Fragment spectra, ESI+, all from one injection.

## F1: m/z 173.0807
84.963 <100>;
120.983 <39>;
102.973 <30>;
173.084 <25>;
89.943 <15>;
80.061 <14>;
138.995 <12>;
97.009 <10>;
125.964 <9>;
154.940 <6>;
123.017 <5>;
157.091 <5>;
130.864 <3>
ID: Likely inorganic or metal-containing ion. (p = 0.80). RT = 124 s

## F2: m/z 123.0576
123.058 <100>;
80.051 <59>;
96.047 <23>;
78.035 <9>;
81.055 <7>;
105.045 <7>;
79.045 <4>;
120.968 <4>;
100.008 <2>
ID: Neutral losses: HCN to 96.047, HNCO to 80.051. Low-mass fragments fit 78.035 C5H4N+. RT = 127 s

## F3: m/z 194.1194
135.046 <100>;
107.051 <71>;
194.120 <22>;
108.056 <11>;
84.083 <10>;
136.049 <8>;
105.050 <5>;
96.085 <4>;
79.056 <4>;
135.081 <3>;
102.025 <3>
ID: Composition C11H16NO2+; not identified further. A better scan would help confirm this. Much of the strong signal is not assigned to this ion. RT = 132 s

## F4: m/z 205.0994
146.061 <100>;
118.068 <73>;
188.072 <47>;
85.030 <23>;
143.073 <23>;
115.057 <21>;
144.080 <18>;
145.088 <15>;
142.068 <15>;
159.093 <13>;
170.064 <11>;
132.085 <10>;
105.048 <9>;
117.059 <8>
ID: [M+H]+ of C11H12N2O2; best candidate, uncertain: Tryptophan, NC(Cc1c[nH]c2ccccc12)C(=O)O. A better scan would help confirm this. (p = 0.55). RT = 132 s.
Possible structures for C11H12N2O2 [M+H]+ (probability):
  Tryptophan, NC(Cc1c[nH]c2ccccc12)C(=O)O: 55%
  other: 45%
Fragment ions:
  m/z 144.080 C10H10N+
  m/z 146.061 C9H8NO+
  m/z 159.093 C10H11N2+
  m/z 188.072 C11H10NO2+

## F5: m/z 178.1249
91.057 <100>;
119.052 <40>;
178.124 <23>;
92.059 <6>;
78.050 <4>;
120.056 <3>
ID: Neutral losses: C3H9N to 119.052. Tentative formulas, best first: C8H20NOS+ (score 0.22, explains 45%). RT = 133 s

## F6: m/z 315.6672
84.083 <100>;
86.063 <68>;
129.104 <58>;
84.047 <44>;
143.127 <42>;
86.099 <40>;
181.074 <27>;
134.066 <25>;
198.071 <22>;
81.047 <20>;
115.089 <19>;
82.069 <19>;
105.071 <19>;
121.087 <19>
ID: No annotation. RT = 134 s

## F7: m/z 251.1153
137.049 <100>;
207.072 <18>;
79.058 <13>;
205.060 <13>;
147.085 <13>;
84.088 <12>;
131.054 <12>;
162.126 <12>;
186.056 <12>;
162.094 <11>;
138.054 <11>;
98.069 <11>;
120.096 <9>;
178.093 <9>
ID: Composition C11H15N4O3+; not identified further. A better scan would help confirm this. RT = 137 s

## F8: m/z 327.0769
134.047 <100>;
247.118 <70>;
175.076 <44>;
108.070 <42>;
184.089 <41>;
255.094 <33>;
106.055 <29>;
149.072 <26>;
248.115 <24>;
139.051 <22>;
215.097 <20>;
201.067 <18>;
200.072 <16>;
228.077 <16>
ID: Neutral losses: SO3 to 247.118. Tentative formulas, best first: C12H15N4O5S+ (score 0.30, explains 81%). RT = 139 s

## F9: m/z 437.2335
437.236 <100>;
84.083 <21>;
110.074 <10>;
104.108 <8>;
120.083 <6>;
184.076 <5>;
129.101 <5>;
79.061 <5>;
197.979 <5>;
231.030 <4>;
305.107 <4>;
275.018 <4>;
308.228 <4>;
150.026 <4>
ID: Low-mass fragments fit 104.108 C5H14NO+. Often a marker: 104.108 (choline); isomers are possible. RT = 139 s

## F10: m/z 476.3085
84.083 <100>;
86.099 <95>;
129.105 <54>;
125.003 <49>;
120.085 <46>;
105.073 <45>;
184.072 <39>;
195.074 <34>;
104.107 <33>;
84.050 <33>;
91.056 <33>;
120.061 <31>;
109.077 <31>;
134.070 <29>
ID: Low-mass fragments fit 109.077 C6H9N2+, 104.107 C5H14NO+. Often a marker: 104.107 (choline); isomers are possible. RT = 141 s

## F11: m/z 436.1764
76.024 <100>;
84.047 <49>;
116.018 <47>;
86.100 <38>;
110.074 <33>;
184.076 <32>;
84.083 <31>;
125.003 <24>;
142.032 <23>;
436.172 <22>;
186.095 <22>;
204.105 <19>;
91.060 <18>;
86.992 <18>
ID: No confident match or formula. RT = 142 s

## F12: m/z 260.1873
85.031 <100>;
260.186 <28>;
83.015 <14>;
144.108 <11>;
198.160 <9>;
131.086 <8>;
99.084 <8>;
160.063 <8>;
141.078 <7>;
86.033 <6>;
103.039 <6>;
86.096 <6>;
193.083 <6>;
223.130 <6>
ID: Best ion formula, uncertain: C13H26NO4+. Much of the strong signal is not assigned to this ion. RT = 143 s

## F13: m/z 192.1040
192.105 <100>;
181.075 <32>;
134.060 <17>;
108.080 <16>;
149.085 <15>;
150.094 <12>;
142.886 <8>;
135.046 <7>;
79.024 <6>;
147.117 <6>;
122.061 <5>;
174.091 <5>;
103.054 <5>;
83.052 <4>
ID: Neutral losses: C2H2O to 150.094. RT = 143 s

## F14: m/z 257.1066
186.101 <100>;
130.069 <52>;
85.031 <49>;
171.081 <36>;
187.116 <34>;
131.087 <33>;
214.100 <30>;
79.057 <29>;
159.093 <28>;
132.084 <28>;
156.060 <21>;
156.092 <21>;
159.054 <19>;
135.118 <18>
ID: Best ion formula, uncertain: C13H13N4O2+. A better scan would help confirm this. Much of the strong signal is not assigned to this ion. RT = 143 s

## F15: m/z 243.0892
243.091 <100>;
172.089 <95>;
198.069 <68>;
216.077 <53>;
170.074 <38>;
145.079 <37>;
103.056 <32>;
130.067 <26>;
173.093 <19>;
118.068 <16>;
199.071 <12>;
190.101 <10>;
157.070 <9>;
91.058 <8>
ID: Neutral losses: HCN to 216.077, CH3NO to 198.069. Tentative formulas, best first: C11H16ClN2O2+ (score 0.44, explains 52%). RT = 145 s

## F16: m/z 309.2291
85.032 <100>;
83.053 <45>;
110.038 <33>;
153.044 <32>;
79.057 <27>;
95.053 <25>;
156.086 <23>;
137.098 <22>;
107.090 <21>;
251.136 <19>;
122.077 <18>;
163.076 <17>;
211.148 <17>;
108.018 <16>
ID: Low-mass fragments fit 108.018 C4H2N3O+. RT = 147 s

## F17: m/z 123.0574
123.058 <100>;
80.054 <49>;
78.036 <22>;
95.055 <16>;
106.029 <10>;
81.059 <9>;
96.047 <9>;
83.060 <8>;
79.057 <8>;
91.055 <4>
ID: Neutral losses: HCN to 96.047, CH3NO to 78.036. RT = 147 s

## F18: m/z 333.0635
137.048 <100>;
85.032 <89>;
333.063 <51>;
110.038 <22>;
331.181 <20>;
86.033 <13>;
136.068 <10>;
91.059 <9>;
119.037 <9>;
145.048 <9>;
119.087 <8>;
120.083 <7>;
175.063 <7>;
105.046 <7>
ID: Composition C12H14N4NaO4S+; not identified further. This ion alone may not settle the call. RT = 150 s

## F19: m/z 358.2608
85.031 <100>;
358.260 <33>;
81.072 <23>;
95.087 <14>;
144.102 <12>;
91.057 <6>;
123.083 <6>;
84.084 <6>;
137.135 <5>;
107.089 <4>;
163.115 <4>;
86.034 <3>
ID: Composition C19H36NO5+; not identified further. A better scan would help confirm this. Much of the strong signal is not assigned to this ion. RT = 151 s

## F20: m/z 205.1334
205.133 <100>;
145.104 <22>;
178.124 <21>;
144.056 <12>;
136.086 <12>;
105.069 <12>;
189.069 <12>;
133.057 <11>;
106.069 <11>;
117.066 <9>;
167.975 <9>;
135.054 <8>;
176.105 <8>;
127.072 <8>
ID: Best ion formula, uncertain: C12H17N2O+. A better scan would help confirm this. RT = 152 s

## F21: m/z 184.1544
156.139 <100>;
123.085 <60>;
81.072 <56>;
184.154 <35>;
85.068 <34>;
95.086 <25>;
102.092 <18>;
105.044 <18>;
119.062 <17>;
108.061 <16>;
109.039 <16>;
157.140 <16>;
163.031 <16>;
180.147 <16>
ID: Unknown. RT = 152 s

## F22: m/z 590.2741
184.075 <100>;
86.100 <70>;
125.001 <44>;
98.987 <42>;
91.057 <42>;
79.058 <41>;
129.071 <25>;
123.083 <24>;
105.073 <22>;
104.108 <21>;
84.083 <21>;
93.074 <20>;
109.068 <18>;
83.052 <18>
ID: Low-mass fragments fit 104.108 C5H14NO+. Often a marker: 104.108 (choline); isomers are possible. RT = 153 s

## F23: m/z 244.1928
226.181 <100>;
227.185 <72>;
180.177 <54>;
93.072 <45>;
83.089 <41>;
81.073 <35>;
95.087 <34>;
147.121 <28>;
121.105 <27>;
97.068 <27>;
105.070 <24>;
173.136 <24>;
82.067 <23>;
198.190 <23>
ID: Composition C13H26NO3+; not identified further. Much of the strong signal is not assigned to this ion. RT = 154 s

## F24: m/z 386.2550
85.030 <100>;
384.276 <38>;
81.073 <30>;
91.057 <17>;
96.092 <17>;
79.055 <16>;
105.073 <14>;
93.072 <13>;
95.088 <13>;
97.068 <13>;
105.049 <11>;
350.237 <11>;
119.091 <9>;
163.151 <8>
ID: Best ion formula, uncertain: C20H36NO6+. A better scan would help confirm this. Much of the strong signal is not assigned to this ion. RT = 154 s

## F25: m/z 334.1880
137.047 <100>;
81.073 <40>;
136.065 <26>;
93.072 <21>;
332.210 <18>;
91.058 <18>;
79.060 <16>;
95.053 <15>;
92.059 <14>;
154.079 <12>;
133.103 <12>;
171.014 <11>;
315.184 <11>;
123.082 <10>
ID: Low-mass fragments fit 123.082 C8H11O+. RT = 154 s

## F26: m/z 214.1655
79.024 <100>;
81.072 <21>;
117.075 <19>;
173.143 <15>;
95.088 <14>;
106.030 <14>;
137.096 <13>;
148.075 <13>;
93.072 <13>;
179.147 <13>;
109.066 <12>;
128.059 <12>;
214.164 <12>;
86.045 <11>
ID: No annotation. RT = 155 s

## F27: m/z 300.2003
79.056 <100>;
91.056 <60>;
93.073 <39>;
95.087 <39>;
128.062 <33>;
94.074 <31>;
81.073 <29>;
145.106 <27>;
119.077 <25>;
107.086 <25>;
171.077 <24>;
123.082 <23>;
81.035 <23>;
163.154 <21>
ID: Best ion formula, uncertain: C16H30NO2S+. A better scan would help confirm this. Much of the strong signal is not assigned to this ion. RT = 157 s

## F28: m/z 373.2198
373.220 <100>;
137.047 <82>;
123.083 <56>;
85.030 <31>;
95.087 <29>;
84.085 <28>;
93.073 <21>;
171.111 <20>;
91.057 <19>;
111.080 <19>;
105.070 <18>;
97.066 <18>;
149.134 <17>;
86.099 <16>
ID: Best ion formula, uncertain: C19H33O7+. A better scan would help confirm this. Much of the strong signal is not assigned to this ion. RT = 157 s

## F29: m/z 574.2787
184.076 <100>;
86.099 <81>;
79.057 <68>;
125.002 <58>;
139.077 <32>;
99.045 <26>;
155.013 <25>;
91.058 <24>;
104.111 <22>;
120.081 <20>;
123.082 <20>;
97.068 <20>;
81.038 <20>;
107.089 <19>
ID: Low-mass fragments fit 120.081 C8H10N+, 99.045 C5H7O2+. Often a marker: 120.081 (phenylalanine immonium); isomers are possible. RT = 157 s

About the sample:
Species: Mus musculus
Acquired on: maXis
Health: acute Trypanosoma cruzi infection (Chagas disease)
Material: heart tissue
Project: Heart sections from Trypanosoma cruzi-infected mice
